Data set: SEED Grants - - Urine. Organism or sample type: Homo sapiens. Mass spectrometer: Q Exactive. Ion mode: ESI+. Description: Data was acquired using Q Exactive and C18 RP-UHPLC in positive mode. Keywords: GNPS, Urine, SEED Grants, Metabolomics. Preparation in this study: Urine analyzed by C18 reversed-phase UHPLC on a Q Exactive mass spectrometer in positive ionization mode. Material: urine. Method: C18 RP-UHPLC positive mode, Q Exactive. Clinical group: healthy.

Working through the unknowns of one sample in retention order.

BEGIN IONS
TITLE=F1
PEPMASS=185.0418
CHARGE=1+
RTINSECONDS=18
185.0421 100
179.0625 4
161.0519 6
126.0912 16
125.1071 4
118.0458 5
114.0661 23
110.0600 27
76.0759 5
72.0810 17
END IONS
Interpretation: Best ion formula, uncertain: C6H10NaO5+. A better scan would help confirm this.

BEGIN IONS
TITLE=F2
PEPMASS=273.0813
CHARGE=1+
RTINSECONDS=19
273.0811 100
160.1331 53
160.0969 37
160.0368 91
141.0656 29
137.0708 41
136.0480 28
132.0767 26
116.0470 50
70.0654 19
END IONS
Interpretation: Fragments with one fitting formula: 141.0656 C6H9N2O2+, 70.0654 C4H8N+.

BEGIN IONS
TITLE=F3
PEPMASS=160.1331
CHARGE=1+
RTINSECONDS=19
160.1332 100 C8H18NO2+ precursor
142.0862 5
116.0470 34
101.0596 25 C5H9O2+
100.0756 2 C5H10NO+
83.0492 4 C5H7O+
60.0812 25 C3H10N+
59.0733 3
58.0655 4 C3H8N+
55.0547 5 C4H7+
END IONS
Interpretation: Composition C8H18NO2+; not identified further. Estimated probability 1.00.

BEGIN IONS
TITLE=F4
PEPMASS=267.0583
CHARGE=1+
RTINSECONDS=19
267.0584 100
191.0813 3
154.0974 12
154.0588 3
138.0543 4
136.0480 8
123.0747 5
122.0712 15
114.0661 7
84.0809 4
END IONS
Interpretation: Fragments with one fitting formula: 114.0661 C4H8N3O+, 84.0809 C5H10N+.

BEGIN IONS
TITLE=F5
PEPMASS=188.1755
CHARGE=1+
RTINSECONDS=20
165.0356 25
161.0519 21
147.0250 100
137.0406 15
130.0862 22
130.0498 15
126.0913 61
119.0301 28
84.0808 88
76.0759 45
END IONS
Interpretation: Composition C9H22N3O+; not identified further. Some main peaks are unassigned, so the spectrum may be mixed.

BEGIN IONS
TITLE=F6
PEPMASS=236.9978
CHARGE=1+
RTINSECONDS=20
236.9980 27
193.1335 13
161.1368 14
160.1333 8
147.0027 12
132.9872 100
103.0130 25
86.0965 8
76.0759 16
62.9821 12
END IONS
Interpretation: Reads as inorganic or metal-containing ion. A better scan would help confirm this. Estimated probability 0.78.

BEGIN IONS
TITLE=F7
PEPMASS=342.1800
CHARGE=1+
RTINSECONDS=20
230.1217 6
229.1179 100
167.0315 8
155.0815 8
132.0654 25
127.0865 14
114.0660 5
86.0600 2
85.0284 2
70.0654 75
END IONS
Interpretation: Fragments with one fitting formula: 155.0815 C7H11N2O2+, 132.0654 C5H10NO3+, 127.0865 C6H11N2O+, 114.0660 C4H8N3O+, 70.0654 C4H8N+.

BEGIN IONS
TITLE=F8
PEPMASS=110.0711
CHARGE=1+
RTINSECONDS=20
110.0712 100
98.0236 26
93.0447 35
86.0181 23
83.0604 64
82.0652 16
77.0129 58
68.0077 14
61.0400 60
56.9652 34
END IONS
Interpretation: C5H8N3+; most likely C5H7N3 as [M+H]+. No structure assigned.
